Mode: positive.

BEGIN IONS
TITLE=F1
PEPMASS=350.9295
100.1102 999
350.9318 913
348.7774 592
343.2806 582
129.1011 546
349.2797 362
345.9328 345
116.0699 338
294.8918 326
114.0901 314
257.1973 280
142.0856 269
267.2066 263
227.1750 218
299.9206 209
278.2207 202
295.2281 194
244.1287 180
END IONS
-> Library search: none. Formula: undetermined. By mass alone: 116.0699 C5H10NO2+, 100.1102 C6H14N+. Observed at 354 s.

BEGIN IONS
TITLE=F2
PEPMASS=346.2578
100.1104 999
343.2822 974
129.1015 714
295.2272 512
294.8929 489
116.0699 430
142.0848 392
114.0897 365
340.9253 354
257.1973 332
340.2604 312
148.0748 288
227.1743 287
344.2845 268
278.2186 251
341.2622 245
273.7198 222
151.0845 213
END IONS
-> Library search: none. Formula: undetermined. By mass alone: 116.0699 C5H10NO2+, 100.1104 C6H14N+. Observed at 355 s.

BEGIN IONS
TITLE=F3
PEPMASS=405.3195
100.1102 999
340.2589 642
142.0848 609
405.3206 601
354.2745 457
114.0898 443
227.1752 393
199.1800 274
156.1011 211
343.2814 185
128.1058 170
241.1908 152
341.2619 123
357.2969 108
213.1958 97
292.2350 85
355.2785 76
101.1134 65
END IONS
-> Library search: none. Formula candidates: C23H41N4O2+ 0.15. By mass alone: 100.1102 C6H14N+. Observed at 369 s.

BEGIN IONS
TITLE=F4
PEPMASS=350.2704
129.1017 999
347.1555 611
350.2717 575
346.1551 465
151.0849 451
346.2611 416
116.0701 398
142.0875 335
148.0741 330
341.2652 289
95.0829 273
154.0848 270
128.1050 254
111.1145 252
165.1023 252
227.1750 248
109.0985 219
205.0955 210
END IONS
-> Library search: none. Formula: undetermined. By mass alone: 116.0701 C5H10NO2+, 111.1145 C8H15+. Observed at 379 s.

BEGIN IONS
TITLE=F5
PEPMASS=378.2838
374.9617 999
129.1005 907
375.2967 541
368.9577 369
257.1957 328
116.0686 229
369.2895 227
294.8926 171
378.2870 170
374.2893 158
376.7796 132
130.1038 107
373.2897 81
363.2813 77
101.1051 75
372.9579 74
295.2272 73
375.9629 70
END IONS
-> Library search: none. Formula: undetermined. By mass alone: 116.0686 C5H10NO2+, 101.1051 C5H13N2+. Observed at 380 s.

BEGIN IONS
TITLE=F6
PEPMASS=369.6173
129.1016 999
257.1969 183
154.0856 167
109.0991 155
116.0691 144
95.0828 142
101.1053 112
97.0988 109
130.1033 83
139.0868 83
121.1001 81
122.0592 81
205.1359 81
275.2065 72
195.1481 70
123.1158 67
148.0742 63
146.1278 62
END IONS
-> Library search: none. Formula: undetermined. By mass alone: 146.1278 C6H16N3O+, 139.0868 C7H11N2O+, 116.0691 C5H10NO2+, 101.1053 C5H13N2+, 97.0988 C7H13+. Observed at 414 s.

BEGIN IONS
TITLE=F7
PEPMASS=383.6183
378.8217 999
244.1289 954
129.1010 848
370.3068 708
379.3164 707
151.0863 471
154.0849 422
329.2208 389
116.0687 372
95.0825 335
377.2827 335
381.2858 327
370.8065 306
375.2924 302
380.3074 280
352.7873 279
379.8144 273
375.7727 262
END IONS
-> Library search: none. Formula: undetermined. By mass alone: 116.0687 C5H10NO2+. Observed at 423 s.

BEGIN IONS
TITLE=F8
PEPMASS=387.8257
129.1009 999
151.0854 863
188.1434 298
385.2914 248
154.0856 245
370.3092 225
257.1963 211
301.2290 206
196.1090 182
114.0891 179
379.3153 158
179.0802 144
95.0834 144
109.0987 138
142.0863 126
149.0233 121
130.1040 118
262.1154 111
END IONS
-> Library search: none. Formula: undetermined. Observed at 423 s.

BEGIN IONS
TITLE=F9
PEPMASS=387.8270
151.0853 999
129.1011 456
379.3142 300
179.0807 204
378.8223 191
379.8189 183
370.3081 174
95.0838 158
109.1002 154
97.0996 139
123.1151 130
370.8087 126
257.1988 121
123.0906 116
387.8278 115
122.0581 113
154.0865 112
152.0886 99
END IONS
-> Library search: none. Formula: undetermined. By mass alone: 154.0865 C8H12NO2+, 97.0996 C7H13+. Observed at 427 s.

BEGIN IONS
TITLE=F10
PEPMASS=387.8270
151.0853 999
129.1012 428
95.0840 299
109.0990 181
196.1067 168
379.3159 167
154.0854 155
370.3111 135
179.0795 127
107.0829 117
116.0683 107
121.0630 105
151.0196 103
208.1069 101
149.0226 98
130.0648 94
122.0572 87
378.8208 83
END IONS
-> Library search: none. Formula: undetermined. By mass alone: 116.0683 C5H10NO2+. Observed at 430 s.

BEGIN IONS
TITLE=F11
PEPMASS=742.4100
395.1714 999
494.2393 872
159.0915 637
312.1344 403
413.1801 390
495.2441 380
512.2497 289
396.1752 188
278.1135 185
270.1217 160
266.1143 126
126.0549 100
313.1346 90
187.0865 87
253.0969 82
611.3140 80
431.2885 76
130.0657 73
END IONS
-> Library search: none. Formula candidates: C36H60N3O13+ 0.23. Observed at 435 s.

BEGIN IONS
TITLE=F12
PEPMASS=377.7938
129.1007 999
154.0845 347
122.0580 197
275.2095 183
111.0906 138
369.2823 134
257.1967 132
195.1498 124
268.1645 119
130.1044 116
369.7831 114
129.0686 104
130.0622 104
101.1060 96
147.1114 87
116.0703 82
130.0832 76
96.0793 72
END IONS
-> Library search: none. Formula: undetermined. By mass alone: 116.0703 C5H10NO2+, 101.1060 C5H13N2+. Observed at 442 s.

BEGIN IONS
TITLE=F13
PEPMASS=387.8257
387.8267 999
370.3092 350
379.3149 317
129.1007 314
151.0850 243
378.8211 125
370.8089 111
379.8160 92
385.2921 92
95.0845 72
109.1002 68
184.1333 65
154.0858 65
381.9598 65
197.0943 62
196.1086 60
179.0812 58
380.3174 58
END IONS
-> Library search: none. Formula: undetermined. Observed at 445 s.

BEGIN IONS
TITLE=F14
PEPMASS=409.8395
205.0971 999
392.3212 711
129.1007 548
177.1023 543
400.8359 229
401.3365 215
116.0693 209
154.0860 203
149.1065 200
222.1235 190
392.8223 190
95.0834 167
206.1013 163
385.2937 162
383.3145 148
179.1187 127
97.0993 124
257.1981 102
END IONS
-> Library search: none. Formula: undetermined. By mass alone: 116.0693 C5H10NO2+, 97.0993 C7H13+. Observed at 446 s.

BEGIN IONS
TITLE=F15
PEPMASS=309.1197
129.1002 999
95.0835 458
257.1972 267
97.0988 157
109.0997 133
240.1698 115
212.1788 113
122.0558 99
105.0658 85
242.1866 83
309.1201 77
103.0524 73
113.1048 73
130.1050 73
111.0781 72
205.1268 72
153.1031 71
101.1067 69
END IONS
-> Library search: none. Formula: undetermined. By mass alone: 113.1048 C6H13N2+, 101.1067 C5H13N2+, 97.0988 C7H13+. Observed at 464 s.

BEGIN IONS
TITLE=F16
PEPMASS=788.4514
413.1814 999
512.2502 758
431.1912 327
159.0917 272 C10H11N2+
530.2601 268
414.1848 230
513.2540 209
296.1239 209
312.1347 163
130.0639 140 C9H8N+
270.1226 135
330.1438 112
284.1248 96
643.3416 94
531.2642 90
259.2010 79
144.0650 73 C6H10NO3+
260.1396 68
END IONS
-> Likely formula C39H61N7O10 ([M+H]+, ion C39H62N7O10+). Confidence 0.77. Observed at 471 s.

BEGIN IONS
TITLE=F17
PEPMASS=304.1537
129.0688 999 C10H9+
133.0637 270 C9H9O+
129.1004 138
157.0645 128 C11H9O+
130.0720 123
128.0627 72
137.0208 64 C7H5O3+
115.0517 58 C9H7+
95.0829 52 C7H11+
134.0961 48 C9H12N+
175.0753 48 C11H11O2+
122.0581 44 C7H8NO+
105.0686 41 C8H9+
END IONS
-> Ion formula probably C17H22NO4+. This scan alone may not settle the call. Confidence 0.60. Observed at 473 s.

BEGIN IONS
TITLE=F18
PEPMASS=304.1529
129.0684 999 C10H9+
133.0634 261 C9H9O+
115.0527 196 C9H7+
157.0638 119 C11H9O+
130.0725 108
128.0600 88
132.0802 47 C9H10N+
105.0677 44 C8H9+
175.0747 41 C11H11O2+
END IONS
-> Ion formula probably C17H22NO4+. This scan alone may not settle the call. Confidence 0.78. Observed at 476 s.

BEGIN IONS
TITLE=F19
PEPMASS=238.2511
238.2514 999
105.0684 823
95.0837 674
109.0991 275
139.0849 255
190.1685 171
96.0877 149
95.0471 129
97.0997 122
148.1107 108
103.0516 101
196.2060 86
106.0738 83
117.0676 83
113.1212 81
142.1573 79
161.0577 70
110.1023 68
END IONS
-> Likely formula C16H31N ([M+H]+, ion C16H32N+). Observed at 560 s.

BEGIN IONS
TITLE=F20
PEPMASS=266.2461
95.0840 999 C7H11+
224.2368 776 C15H30N+ loss of C2H2O
212.2376 346 C14H30N+ loss of C3H2O
109.0986 322 C8H13+
152.0695 299
97.0993 211 C7H13+
98.9828 185
123.1159 172 C9H15+
142.1573 158 C9H20N+
225.1436 123
95.0596 106
95.0465 101 C6H7O+
191.0833 101
212.1381 78
111.0055 74
252.2675 70
98.0952 68 C6H12N+
154.1574 68 C10H20N+
END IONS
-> Ion formula probably C17H32NO+. Confidence 0.59. Observed at 607 s.

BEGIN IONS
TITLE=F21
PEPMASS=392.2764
392.2771 999 precursor
279.1910 182
280.1953 30
154.0827 26 C6H13NNaO2+
122.0585 21 C7H8NO+
150.0309 19
95.0837 17
129.1021 17
182.1895 16 C12H24N+
196.0986 16
281.1976 14
306.3083 14
112.1088 13
107.9653 11
208.1725 11
387.3093 11
125.0689 11
324.2862 11
END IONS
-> Likely formula C21H39NO4 ([M+Na]+, ion C21H39NNaO4+). Likely class: Carboxylic acids and derivatives. Another ion of the same compound would help confirm this. Confidence 0.75. Observed at 629 s.

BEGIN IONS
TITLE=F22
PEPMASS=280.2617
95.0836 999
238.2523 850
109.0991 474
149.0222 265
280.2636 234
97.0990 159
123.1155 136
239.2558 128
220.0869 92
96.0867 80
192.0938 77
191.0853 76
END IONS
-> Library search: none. Formula candidates: C18H34NO+ 0.65. If right, neutral C18H33NO, [M+H]+. If C18H34NO+: fragments: 238.2523 C16H32N+, 123.1155 C9H15+, 109.0991 C8H13+, 97.0990 C7H13+, 95.0836 C7H11+. Losses from the precursor: C2H2O to 238.2523. Observed at 634 s.

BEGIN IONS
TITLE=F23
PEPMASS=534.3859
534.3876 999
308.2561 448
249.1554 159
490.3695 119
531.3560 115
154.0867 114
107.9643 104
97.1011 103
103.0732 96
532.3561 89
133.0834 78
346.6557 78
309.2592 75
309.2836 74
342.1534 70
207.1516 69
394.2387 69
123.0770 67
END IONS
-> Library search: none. Formula: undetermined. By mass alone: 97.1011 C7H13+. Observed at 659 s.

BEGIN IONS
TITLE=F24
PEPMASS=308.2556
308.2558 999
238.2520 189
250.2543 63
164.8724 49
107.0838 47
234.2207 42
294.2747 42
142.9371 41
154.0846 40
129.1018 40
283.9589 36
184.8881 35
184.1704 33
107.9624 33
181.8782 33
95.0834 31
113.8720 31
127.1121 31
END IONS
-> The ion is C17H35NNaO2+. Another ion of the same compound would help confirm this. Observed at 659 s.

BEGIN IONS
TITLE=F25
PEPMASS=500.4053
226.2528 999 C15H32N+
244.2634 980 C15H34NO+
357.3467 379
239.1385 283
245.2663 141
227.2554 120
195.1129 95
211.1440 87
482.3942 78 C27H52N3O4+ loss of H2O
126.0540 78 C6H8NO2+
339.3357 67 C21H43N2O+
254.2478 64 C16H32NO+
257.1491 53
358.3492 51
END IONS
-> Ion formula probably C27H54N3O5+. Confidence 0.61. Observed at 662 s.

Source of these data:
Species: Xenorhabdus
MS platform: impact
Preparation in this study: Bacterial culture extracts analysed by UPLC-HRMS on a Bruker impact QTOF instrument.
Data set: Xenorhabdus Photorhabdus GoetheUni
MassIVE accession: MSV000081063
